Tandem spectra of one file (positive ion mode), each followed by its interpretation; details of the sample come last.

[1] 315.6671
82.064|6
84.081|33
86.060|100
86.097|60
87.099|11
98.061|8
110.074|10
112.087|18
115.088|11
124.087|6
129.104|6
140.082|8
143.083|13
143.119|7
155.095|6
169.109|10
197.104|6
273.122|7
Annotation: Fragments with one fitting formula: 115.088 C5H11N2O+, 86.097 C5H12N+, 86.060 C4H8NO+, 84.081 C5H10N+. Commonly read as 86.097 (leucine or isoleucine immonium), 84.081 (lysine or pipecolate immonium), though other structures fit. It comes off at 135 s.

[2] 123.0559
78.034|10 [C5H4N+ loss of CH3NO]
80.050|70 [C5H6N+ loss of HNCO]
81.054|2
95.050|2
96.044|13 [C5H6NO+ loss of HCN]
97.050|2
105.047|1
106.032|2
108.052|2
112.983|3
120.080|2
123.055|100 [C6H7N2O+ (precursor)]
Annotation: [M+H]+ of C6H6N2O, probably Nicotinamide, NC(=O)c1cccnc1. Likely class: Pyridines and derivatives. It comes off at 127 s.
Candidates for C6H6N2O [M+H]+, with the chance of each: Nicotinamide, NC(=O)c1cccnc1: 0.90; other: 0.10

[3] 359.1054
84.044|25 [C4H6NO+]
84.081|26 [C5H10N+]
86.060|67 [C4H8NO+]
88.021|23 [C3H6NS+]
95.041|12
102.041|10
112.073|12
113.061|17 [C6H9O2+]
129.109|12
138.988|10
143.119|13 [C7H15N2O+]
159.058|12
161.052|11
173.020|12
189.090|11
261.128|100 [C11H21N2O3S+ loss of H3PO4]
262.128|17
325.028|13
Annotation: Best ion formula, uncertain: C11H24N2O7PS+. It comes off at 129 s.
Candidates for C11H23N2O7PS [M+H]+, with the chance of each: Phosphopantetheine, CC(C)(COP(=O)(O)O)C(O)C(=O)NCCC(=O)NCCS: 0.47; other: 0.53

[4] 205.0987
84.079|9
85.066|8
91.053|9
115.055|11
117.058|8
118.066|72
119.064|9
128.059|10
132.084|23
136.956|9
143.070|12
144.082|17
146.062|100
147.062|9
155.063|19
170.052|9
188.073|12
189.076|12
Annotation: Ion formula C11H13N2O2+; adduct and structure open. This scan alone may not settle the call. Some main peaks are unassigned, so the spectrum may be mixed. It comes off at 81 s.

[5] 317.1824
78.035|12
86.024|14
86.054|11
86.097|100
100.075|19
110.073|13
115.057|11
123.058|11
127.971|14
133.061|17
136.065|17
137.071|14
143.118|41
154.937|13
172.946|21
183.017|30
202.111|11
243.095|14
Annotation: Fragments with one fitting formula: 86.097 C5H12N+, 86.024 C3H4NO2+, 78.035 C5H4N+. Commonly read as 86.097 (leucine or isoleucine immonium), though other structures fit. It comes off at 87 s.

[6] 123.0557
78.033|9 [C5H4N+ loss of CH3NO]
79.055|3
80.049|91 [C5H6N+ loss of HNCO]
96.045|15 [C5H6NO+ loss of HCN]
123.055|100 [C6H7N2O+ (precursor)]
Annotation: [M+H]+ of C6H6N2O, probably Nicotinamide, NC(=O)c1cccnc1. Likely class: Pyridines and derivatives. It comes off at 122 s.
Candidates for C6H6N2O [M+H]+, with the chance of each: Nicotinamide, NC(=O)c1cccnc1: 0.89; other: 0.11

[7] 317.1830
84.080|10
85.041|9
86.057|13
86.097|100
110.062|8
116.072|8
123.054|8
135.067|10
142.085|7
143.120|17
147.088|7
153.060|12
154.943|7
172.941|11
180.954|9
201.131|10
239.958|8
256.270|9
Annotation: Fragments with one fitting formula: 116.072 C5H10NO2+, 86.097 C5H12N+, 85.041 C3H5N2O+, 84.080 C5H10N+. Commonly read as 86.097 (leucine or isoleucine immonium), though other structures fit. It comes off at 85 s.

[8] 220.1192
84.083|18
85.066|22 [C5H9O+]
86.096|15 [C5H12N+]
90.056|83 [C3H8NO2+]
95.048|49 [C6H7O+]
96.080|41 [C6H10N+]
98.025|55 [C4H4NO2+]
116.033|38 [C4H6NO3+]
120.081|69 [C8H10N+]
124.078|100
125.080|22
137.941|18
142.086|49 [C7H12NO2+ loss of C2H6O3]
144.085|18
149.022|35
184.098|69 [C9H14NO3+ loss of 2 H2O]
202.109|79 [C9H16NO4+ loss of H2O]
220.119|72 [C9H18NO5+ (precursor)]
Annotation: Ion formula C9H18NO5+; adduct and structure open. It comes off at 89 s.

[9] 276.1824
84.044|3
84.082|11 [C5H10N+]
85.029|100 [C4H5O2+]
85.088|3
86.095|7 [C5H12N+]
91.055|12 [C7H7+]
113.963|6
120.082|10 [C8H10N+]
122.097|3
125.045|3
144.102|5 [C7H14NO2+]
175.079|4
217.110|3
225.156|3
231.124|3
240.139|6
270.928|3
276.183|15 [C13H26NO5+ (precursor)]
Annotation: Best ion formula, uncertain: C13H26NO5+. It comes off at 136 s.

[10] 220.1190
81.072|12
84.083|6
90.055|50 [C3H8NO2+]
93.032|7 [C6H5O+]
95.050|14 [C6H7O+]
98.024|43 [C4H4NO2+]
113.059|12 [C6H9O2+]
116.034|17 [C4H6NO3+]
124.075|53 [C7H10NO+ loss of C2H8O4]
131.071|9 [C6H11O3+ loss of C3H7NO2]
142.088|28
151.029|9
156.932|6
174.110|9
184.100|48
192.953|12
202.107|58 [C9H16NO4+ loss of H2O]
220.118|100 [C9H18NO5+ (precursor)]
Annotation: Tentatively pantothenic acid, CC(C)(CO)C(O)C(=O)NCCC(=O)O or a related isomer (C9H17NO5, [M+H]+). It comes off at 119 s.
Candidates for C9H17NO5 [M+H]+, with the chance of each: pantothenic acid, CC(C)(CO)C(O)C(=O)NCCC(=O)O: 0.43; 3-[(2,4-dihydroxy-4-methylpentanoyl)amino]propanoic acid, CC(C)(O)CC(O)C(=O)NCCC(=O)O: 0.09; 3-[(2,5-dihydroxy-4-methylpentanoyl)amino]propanoic acid, CC(CO)CC(O)C(=O)NCCC(=O)O: 0.06; 3-[(3,5-dihydroxy-3-methylpentanoyl)amino]propanoic acid, CC(O)(CCO)CC(=O)NCCC(=O)O: 0.04; other: 0.38

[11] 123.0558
78.033|8 [C5H4N+ loss of CH3NO]
79.035|3
80.049|93 [C5H6N+ loss of HNCO]
81.049|4
81.071|2
96.044|16 [C5H6NO+ loss of HCN]
100.859|3
105.043|5
106.065|2
123.056|100 [C6H7N2O+ (precursor)]
Annotation: [M+H]+ of C6H6N2O, probably Nicotinamide, NC(=O)c1cccnc1. Likely class: Pyridines and derivatives. It comes off at 133 s.
Candidates for C6H6N2O [M+H]+, with the chance of each: Nicotinamide, NC(=O)c1cccnc1: 0.89; other: 0.11

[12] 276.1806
83.048|10
85.029|100 [C4H5O2+]
90.948|9
91.052|11
93.068|10
103.056|10
109.068|12
114.055|13 [C5H8NO2+]
115.072|12
119.088|10
120.080|16 [C8H10N+]
124.076|13 [C7H10NO+]
124.992|16
130.065|8 [C9H8N+]
151.982|12
153.959|13
190.968|13
198.081|12
Annotation: Best ion formula, uncertain: C13H26NO5+. This scan alone may not settle the call. It comes off at 114 s.

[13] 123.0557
78.035|7 [C5H4N+ loss of CH3NO]
78.096|1
80.050|54 [C5H6N+ loss of HNCO]
81.052|2
95.085|2
96.045|22 [C5H6NO+ loss of HCN]
106.028|7 [C6H4NO+ loss of NH3]
123.056|100 [C6H7N2O+ (precursor)]
Annotation: [M+H]+ of C6H6N2O, probably Nicotinamide, NC(=O)c1cccnc1. Likely class: Pyridines and derivatives. It comes off at 132 s.
Candidates for C6H6N2O [M+H]+, with the chance of each: Nicotinamide, NC(=O)c1cccnc1: 0.90; other: 0.10

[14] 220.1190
79.055|20 [C6H7+]
81.070|11 [C6H9+]
85.032|12
85.064|41 [C5H9O+]
90.055|100 [C3H8NO2+]
95.050|56 [C6H7O+]
96.080|30 [C6H10N+]
98.024|26 [C4H4NO2+]
103.053|12 [C8H7+]
120.083|29
124.077|65 [C7H10NO+ loss of C2H8O4]
142.086|39 [C7H12NO2+ loss of C2H6O3]
154.947|12
156.104|17 [C8H14NO2+ loss of CH2O2 + H2O]
172.945|29
184.097|18 [C9H14NO3+ loss of 2 H2O]
202.108|13 [C9H16NO4+ loss of H2O]
220.119|32 [C9H18NO5+ (precursor)]
Annotation: [M+H]+ of C9H17NO5, probably pantothenic acid, CC(C)(CO)C(O)C(=O)NCCC(=O)O. It comes off at 90 s.
Candidates for C9H17NO5 [M+H]+, with the chance of each: pantothenic acid, CC(C)(CO)C(O)C(=O)NCCC(=O)O: 0.78; 3-[(2,4-dihydroxy-4-methylpentanoyl)amino]propanoic acid, CC(C)(O)CC(O)C(=O)NCCC(=O)O: 0.04; other: 0.18

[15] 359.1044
86.060|100 [C4H8NO+]
86.100|69
87.027|18 [C4H7S+]
88.021|18 [C3H6NS+]
112.074|20 [C6H10NO+]
114.998|18
124.076|23 [C7H10NO+]
125.038|18
132.050|36
132.081|21 [C9H10N+]
134.041|29
141.070|17 [C11H9+]
142.082|42
159.059|61 [C6H11N2OS+]
164.989|18
261.126|95 [C11H21N2O3S+ loss of H3PO4]
267.960|20
359.101|18 [C11H24N2O7PS+ (precursor)]
Annotation: Likely formula C11H23N2O7PS ([M+H]+, ion C11H24N2O7PS+). It comes off at 96 s.
Candidates for C11H23N2O7PS [M+H]+, with the chance of each: Phosphopantetheine, CC(C)(COP(=O)(O)O)C(O)C(=O)NCCC(=O)NCCS: 0.47; 4'-Phosphopantetheine, CC(C)(COO[PH](=O)O)C(O)C(=O)NCCC(=O)NCCS: 0.05; other: 0.48

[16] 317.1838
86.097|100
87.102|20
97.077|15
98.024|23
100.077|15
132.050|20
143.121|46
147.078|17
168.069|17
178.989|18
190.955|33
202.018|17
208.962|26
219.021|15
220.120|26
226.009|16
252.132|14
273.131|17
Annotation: Fragments with one fitting formula: 100.077 C5H10NO+, 98.024 C4H4NO2+, 97.077 C5H9N2+, 86.097 C5H12N+. Commonly read as 86.097 (leucine or isoleucine immonium), though other structures fit. It comes off at 86 s.

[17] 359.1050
78.036|16 [C2H8NS+]
84.079|15
85.062|17
86.063|34
86.097|20 [C5H12N+]
88.040|14 [C3H6NO2+]
93.043|12
112.079|12
113.060|19 [C6H9O2+]
123.085|12
132.049|56 [C5H10NOS+]
140.106|13 [C8H14NO+]
142.088|24 [C7H12NO2+]
171.079|14 [C5H16O4P+]
175.053|16
189.086|45
205.009|11
261.129|100 [C11H21N2O3S+ loss of H3PO4]
Annotation: Likely formula C11H23N2O7PS ([M+H]+, ion C11H24N2O7PS+). It comes off at 130 s.
Candidates for C11H23N2O7PS [M+H]+, with the chance of each: Phosphopantetheine, CC(C)(COP(=O)(O)O)C(O)C(=O)NCCC(=O)NCCS: 0.47; CC(C)(CO)C(OP(=O)(O)O)C(=O)NCCC(=O)NCCS: 0.05; 4'-Phosphopantetheine, CC(C)(COO[PH](=O)O)C(O)C(=O)NCCC(=O)NCCS: 0.04; other: 0.44

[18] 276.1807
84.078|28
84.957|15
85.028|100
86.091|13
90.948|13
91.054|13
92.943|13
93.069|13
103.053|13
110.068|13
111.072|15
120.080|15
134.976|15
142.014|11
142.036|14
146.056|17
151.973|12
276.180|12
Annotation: Best ion formula, uncertain: C13H26NO5+. This scan alone may not settle the call. It comes off at 113 s.

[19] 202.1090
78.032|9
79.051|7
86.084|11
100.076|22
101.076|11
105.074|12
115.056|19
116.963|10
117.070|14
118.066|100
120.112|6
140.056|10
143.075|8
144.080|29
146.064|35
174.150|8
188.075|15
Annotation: Best ion formula, uncertain: C9H16NO4+. This scan alone may not settle the call. Some main peaks are unassigned, so the spectrum may be mixed. It comes off at 88 s.

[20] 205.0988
91.054|14 [C7H7+]
92.060|20
115.054|23 [C9H7+ loss of C2H6N2O2]
117.063|19
118.065|100 [C8H8N+ loss of C3H5NO2]
119.067|25
130.066|40 [C9H8N+ loss of C2H5NO2]
132.081|38 [C9H10N+ loss of C2H3NO2]
142.067|47 [C10H8N+ loss of CH5NO2]
143.074|82
144.080|61 [C10H10N+ loss of CH3NO2]
144.159|10
146.063|68
155.063|20
159.099|10
160.097|9
170.060|12 [C11H8NO+ loss of H2O + NH3]
188.072|32 [C11H10NO2+ loss of NH3]
Annotation: [M+H]+ of C11H12N2O2; best candidate, uncertain: Tryptophan, NC(Cc1c[nH]c2ccccc12)C(=O)O. Likely class: Indoles and derivatives. It comes off at 82 s.
Candidates for C11H12N2O2 [M+H]+, with the chance of each: Tryptophan, NC(Cc1c[nH]c2ccccc12)C(=O)O: 0.70; other: 0.30

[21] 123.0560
78.033|12 [C5H4N+ loss of CH3NO]
79.036|2
80.049|62 [C5H6N+ loss of HNCO]
82.057|2
96.044|13 [C5H6NO+ loss of HCN]
123.056|100 [C6H7N2O+ (precursor)]
Annotation: [M+H]+ of C6H6N2O, probably Nicotinamide, NC(=O)c1cccnc1. It comes off at 134 s.
Candidates for C6H6N2O [M+H]+, with the chance of each: Nicotinamide, NC(=O)c1cccnc1: 0.90; other: 0.10

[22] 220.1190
79.054|11 [C6H7+]
81.071|12 [C6H9+]
83.050|11 [C5H7O+]
85.063|21
90.057|35
95.048|29 [C6H7O+]
98.024|37 [C4H4NO2+]
113.058|19
120.080|12 [C8H10N+]
124.075|100 [C7H10NO+ loss of C2H8O4]
130.086|11 [C6H12NO2+ loss of C3H6O3]
142.085|11 [C7H12NO2+ loss of C2H6O3]
154.935|12
174.114|10
184.096|26 [C9H14NO3+ loss of 2 H2O]
190.951|13
202.111|24
220.120|31 [C9H18NO5+ (precursor)]
Annotation: [M+H]+ of C9H17NO5, probably pantothenic acid, CC(C)(CO)C(O)C(=O)NCCC(=O)O. Likely class: Organooxygen compounds. It comes off at 91 s.
Candidates for C9H17NO5 [M+H]+, with the chance of each: pantothenic acid, CC(C)(CO)C(O)C(=O)NCCC(=O)O: 0.89; other: 0.11

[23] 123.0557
78.035|2
79.043|4
80.049|76 [C5H6N+ loss of HNCO]
95.051|2
96.045|16 [C5H6NO+ loss of HCN]
121.091|2
123.055|100 [C6H7N2O+ (precursor)]
Annotation: [M+H]+ of C6H6N2O, probably Nicotinamide, NC(=O)c1cccnc1. Likely class: Pyridines and derivatives. It comes off at 106 s.
Candidates for C6H6N2O [M+H]+, with the chance of each: Nicotinamide, NC(=O)c1cccnc1: 0.89; other: 0.11

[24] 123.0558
76.022|2
78.033|8 [C5H4N+ loss of CH3NO]
78.074|2
79.038|1
80.049|58 [C5H6N+ loss of HNCO]
81.051|2
96.045|11 [C5H6NO+ loss of HCN]
105.046|3 [C6H5N2+ loss of H2O]
106.031|5
106.059|3
107.073|2
108.060|1
123.055|100 [C6H7N2O+ (precursor)]
Annotation: [M+H]+ of C6H6N2O, probably Nicotinamide, NC(=O)c1cccnc1. Likely class: Pyridines and derivatives. It comes off at 127 s.
Candidates for C6H6N2O [M+H]+, with the chance of each: Nicotinamide, NC(=O)c1cccnc1: 0.90; other: 0.10

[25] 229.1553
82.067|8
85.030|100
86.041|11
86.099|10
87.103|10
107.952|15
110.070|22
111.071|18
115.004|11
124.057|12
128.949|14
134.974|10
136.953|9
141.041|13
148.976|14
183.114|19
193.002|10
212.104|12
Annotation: Mass differences fit C2H6O to 183.114. Fragments with one fitting formula: 85.030 C4H5O2+, 82.067 C5H8N+. It comes off at 106 s.

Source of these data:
Species: Mus musculus
Mass spectrometer: maXis
Preparation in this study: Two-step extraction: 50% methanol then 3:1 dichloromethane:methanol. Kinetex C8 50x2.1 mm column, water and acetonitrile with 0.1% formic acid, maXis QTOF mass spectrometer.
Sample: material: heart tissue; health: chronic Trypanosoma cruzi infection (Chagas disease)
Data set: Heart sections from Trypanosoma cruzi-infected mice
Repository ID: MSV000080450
